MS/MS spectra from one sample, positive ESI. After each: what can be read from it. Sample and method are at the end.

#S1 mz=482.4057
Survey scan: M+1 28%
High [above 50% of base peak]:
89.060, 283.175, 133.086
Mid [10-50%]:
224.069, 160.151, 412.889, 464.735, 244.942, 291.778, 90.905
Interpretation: The ion is C25H56NO7+. This scan alone may not settle the call. Eluted at 404 s. CE 25.

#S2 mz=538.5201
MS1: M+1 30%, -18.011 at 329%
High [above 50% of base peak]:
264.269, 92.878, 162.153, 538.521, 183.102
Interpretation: Tentative composition C34H68NO3+. This scan alone may not settle the call. Eluted at 404 s. CE 25.

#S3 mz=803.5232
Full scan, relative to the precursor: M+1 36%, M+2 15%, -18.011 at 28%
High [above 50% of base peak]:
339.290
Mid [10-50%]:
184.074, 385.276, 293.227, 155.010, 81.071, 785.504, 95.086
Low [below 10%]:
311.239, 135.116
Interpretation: Fragments with one fitting formula: 95.086 C7H11+, 81.071 C6H9+. Eluted at 405 s. CE 25.

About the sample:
Instrument: Thermo Q Exactive Orbitrap
Run details: run type: pooled QC; method: positive ion mode; chromatography: Reversed phase; ACQUITY UPLC CSH C18 (150 x 2.1mm,1.7um); sample source: Renal cancer cells (RCC4) Factor Value[Ion
Study: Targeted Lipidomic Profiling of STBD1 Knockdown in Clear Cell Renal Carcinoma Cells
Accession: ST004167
